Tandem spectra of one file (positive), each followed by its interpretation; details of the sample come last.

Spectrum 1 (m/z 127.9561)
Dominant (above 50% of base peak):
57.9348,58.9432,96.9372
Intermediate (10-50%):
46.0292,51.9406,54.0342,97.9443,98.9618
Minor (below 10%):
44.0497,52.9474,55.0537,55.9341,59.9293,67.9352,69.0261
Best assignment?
Likely inorganic or metal-containing ion. (p = 0.80).

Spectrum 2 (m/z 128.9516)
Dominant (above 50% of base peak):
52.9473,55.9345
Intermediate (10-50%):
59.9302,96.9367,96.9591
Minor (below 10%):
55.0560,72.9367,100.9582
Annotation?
Likely inorganic or metal-containing ion. (p = 0.80).

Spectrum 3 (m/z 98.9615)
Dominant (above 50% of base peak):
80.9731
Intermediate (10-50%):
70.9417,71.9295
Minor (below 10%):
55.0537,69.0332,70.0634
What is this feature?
Likely inorganic or metal-containing ion. (p = 0.80).

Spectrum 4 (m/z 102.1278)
Dominant (above 50% of base peak):
58.0652 [C3H8N+ (C3H8 lost)],74.0964 [C4H12N+ (C2H4 lost)],102.1279 [precursor]
Intermediate (10-50%):
41.0391 [C3H5+ (C3H11N lost)],44.0500 [C2H6N+ (C4H10 lost)],46.0652 [C2H8N+ (C4H8 lost)],72.0808 [C4H10N+ (C2H6 lost)]
Minor (below 10%):
46.0297,57.0706 [C4H9+ (C2H7N lost)]
What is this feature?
[M+H]+ of C6H15N, probably Triethylamine, CCN(CC)CC. Class: Organonitrogen compounds. (p = 0.80).
Possible structures for C6H15N [M+H]+ (probability): Triethylamine, CCN(CC)CC (80%) | not listed (20%)

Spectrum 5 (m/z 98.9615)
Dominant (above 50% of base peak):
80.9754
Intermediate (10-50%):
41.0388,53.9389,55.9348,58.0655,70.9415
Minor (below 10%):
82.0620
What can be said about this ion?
Likely inorganic or metal-containing ion. (p = 0.80).

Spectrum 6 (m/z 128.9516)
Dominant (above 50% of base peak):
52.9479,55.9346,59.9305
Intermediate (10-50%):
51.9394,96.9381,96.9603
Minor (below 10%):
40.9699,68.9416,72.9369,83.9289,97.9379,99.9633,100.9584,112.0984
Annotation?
Likely inorganic or metal-containing ion. (p = 0.80).

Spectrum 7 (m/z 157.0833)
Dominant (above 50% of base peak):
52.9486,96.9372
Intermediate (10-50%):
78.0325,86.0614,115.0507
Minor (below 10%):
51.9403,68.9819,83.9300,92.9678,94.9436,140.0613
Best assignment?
Likely inorganic or metal-containing ion. (p = 0.80).

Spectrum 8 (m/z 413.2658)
Dominant (above 50% of base peak):
189.0149 [C8H6NaO4+],301.1389 [C16H22NaO4+],413.2622 [precursor]
Minor (below 10%):
107.0693 [C4H11O3+],185.0778 [C7H14NaO4+],279.8170,293.0864,337.8317,339.8075,367.7933
What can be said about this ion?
Tentatively Diisooctyl phthalate, CC(C)CCCCCOC(=O)c1ccccc1C(=O)OCCCCCC(C)C or a related isomer (C24H38O4, [M+Na]+). (p = 0.57).
Possible structures for C24H38O4 [M+Na]+ (probability): Dioctyl Phthalate, CCCCCCCCOC(=O)c1ccccc1C(=O)OCCCCCCCC (30%) | Diisooctyl phthalate, CC(C)CCCCCOC(=O)c1ccccc1C(=O)OCCCCCC(C)C (9%) | CCCCCCC(C)OC(=O)c1ccccc1C(=O)OC(C)CCCCCC (3%) | not listed (58%)

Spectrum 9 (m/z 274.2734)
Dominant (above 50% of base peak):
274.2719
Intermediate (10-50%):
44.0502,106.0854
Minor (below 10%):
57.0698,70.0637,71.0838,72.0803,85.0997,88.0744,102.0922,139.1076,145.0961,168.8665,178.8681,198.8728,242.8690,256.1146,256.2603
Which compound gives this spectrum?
Tentatively Lauryldiethanolamine, CCCCCCCCCCCCN(CCO)CCO or a related isomer (C16H35NO2, [M+H]+).

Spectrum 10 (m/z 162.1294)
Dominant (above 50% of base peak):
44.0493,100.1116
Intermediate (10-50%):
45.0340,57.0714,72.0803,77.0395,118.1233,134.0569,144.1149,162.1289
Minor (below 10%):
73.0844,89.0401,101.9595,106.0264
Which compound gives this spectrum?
Low-mass fragments fit 100.1116 C6H14N+, 72.0803 C4H10N+, 44.0493 C2H6N+.

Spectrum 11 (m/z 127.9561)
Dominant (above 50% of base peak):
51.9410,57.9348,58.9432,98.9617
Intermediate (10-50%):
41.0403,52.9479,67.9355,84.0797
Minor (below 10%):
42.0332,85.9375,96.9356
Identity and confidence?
Likely inorganic or metal-containing ion. (p = 0.80).

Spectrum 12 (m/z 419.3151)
Dominant (above 50% of base peak):
71.0860 [C5H11+]
Intermediate (10-50%):
57.0693 [C4H9+],85.1006 [C6H13+],149.0234 [C8H5O3+],316.8099,355.0634
Minor (below 10%):
64.9764,239.0771,282.9008
Identity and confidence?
Tentatively Diisononyl phthalate, CC(C)CCCCCCOC(=O)c1ccccc1C(=O)OCCCCCCC(C)C or a related isomer (C26H42O4, [M+H]+). Class: Benzene and substituted derivatives. This scan alone may not settle the call. (p = 0.54).
Possible structures for C26H42O4 [M+H]+ (probability): Diisononyl phthalate, CC(C)CCCCCCOC(=O)c1ccccc1C(=O)OCCCCCCC(C)C (54%) | Bis(3,5,5-trimethylhexyl) phthalate, CC(CCOC(=O)c1ccccc1C(=O)OCCC(C)CC(C)(C)C)CC(C)(C)C (5%) | bis(2,4-dimethylheptyl) benzene-1,2-dicarboxylate, CCCC(C)CC(C)COC(=O)c1ccccc1C(=O)OCC(C)CC(C)CCC (3%) | not listed (38%)

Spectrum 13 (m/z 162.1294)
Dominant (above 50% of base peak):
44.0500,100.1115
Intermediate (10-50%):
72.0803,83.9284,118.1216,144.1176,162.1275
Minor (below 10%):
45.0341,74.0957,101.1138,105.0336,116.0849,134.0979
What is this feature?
Mass differences fit H2O to 144.1176. Low-mass fragments fit 100.1115 C6H14N+, 74.0957 C4H12N+, 72.0803 C4H10N+, 44.0500 C2H6N+.

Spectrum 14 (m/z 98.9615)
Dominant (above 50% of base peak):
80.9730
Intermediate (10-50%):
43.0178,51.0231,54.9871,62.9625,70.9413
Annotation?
Likely inorganic or metal-containing ion. (p = 0.80).

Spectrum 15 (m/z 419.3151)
Dominant (above 50% of base peak):
57.0698 [C4H9+],71.0858 [C5H11+],85.1009 [C6H13+],149.0215
Intermediate (10-50%):
43.0553,44.0575,165.0554,167.0364
Minor (below 10%):
86.1032,171.1376 [C10H19O2+],236.8826,265.2511 [C18H33O+],282.8011,309.9878,313.0932
Best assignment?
Best ion formula, uncertain: C26H43O4+. The call may need more than this one scan. (p = 0.70).

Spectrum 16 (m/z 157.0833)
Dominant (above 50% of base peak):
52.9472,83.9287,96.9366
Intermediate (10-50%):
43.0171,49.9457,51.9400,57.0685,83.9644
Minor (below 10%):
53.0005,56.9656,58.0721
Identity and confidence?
Likely inorganic or metal-containing ion. (p = 0.80).

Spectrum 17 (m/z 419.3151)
Dominant (above 50% of base peak):
57.0696 [C4H9+],71.0860 [C5H11+],149.0233 [C8H5O3+]
Intermediate (10-50%):
64.9767,85.1007 [C6H13+],368.8099
Minor (below 10%):
43.0537 [C3H7+],72.0806,88.9774,148.9642,154.1286,201.1149,282.8897
Annotation?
Tentatively Diisononyl phthalate, CC(C)CCCCCCOC(=O)c1ccccc1C(=O)OCCCCCCC(C)C or a related isomer (C26H42O4, [M+H]+). Class: Benzene and substituted derivatives. (p = 0.67).
Possible structures for C26H42O4 [M+H]+ (probability): Diisononyl phthalate, CC(C)CCCCCCOC(=O)c1ccccc1C(=O)OCCCCCCC(C)C (67%) | Bis(3,5,5-trimethylhexyl) phthalate, CC(CCOC(=O)c1ccccc1C(=O)OCCC(C)CC(C)(C)C)CC(C)(C)C (8%) | not listed (25%)

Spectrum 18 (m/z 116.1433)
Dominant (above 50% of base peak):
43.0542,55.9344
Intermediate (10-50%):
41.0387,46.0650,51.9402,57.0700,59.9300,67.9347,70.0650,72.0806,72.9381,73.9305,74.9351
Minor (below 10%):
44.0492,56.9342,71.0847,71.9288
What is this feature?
C7H18N+; most likely C7H17N as [M+H]+. No structure assigned. Much of the strong signal is not assigned to this ion.

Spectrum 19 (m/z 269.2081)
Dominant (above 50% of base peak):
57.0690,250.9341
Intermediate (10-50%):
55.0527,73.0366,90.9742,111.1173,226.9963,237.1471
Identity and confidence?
Low-mass fragments fit 57.0690 C4H9+.

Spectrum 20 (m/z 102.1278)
Dominant (above 50% of base peak):
46.0653 [C2H8N+ (C4H8 lost)],58.0650 [C3H8N+ (C3H8 lost)],74.0963 [C4H12N+ (C2H4 lost)],102.1270 [precursor]
Intermediate (10-50%):
44.0495 [C2H6N+ (C4H10 lost)],46.0290,72.0806 [C4H10N+ (C2H6 lost)]
Minor (below 10%):
41.0384 [C3H5+ (C3H11N lost)],57.0704 [C4H9+ (C2H7N lost)]
What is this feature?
[M+H]+ of C6H15N, probably Triethylamine, CCN(CC)CC. Class: Organonitrogen compounds. (p = 0.80).
Possible structures for C6H15N [M+H]+ (probability): Triethylamine, CCN(CC)CC (80%) | not listed (20%)

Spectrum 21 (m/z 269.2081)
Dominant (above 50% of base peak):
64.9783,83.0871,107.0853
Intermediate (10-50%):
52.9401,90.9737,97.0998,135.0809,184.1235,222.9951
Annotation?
Unknown.

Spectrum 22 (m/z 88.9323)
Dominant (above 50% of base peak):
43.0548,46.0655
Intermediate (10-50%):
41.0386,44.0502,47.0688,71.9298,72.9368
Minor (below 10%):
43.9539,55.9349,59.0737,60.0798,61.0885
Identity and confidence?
Likely iron adduct ion: FeHO2+. (p = 0.97).

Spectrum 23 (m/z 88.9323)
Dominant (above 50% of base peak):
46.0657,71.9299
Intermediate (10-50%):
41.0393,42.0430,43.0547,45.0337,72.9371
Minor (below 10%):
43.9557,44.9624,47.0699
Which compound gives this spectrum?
Likely iron adduct ion: FeHO2+. (p = 0.97).

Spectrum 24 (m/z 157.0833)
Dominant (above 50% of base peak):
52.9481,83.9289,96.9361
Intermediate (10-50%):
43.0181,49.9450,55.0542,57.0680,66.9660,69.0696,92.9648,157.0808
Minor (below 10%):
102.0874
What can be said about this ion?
Likely inorganic or metal-containing ion. (p = 0.80).

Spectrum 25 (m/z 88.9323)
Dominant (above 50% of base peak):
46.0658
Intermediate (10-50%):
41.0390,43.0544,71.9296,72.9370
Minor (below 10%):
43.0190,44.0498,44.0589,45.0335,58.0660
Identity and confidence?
Likely iron adduct ion: FeHO2+. (p = 0.97).

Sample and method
Organism: Homo sapiens
Mass spectrometer: 6545 Q-TOF LC/MS
Study: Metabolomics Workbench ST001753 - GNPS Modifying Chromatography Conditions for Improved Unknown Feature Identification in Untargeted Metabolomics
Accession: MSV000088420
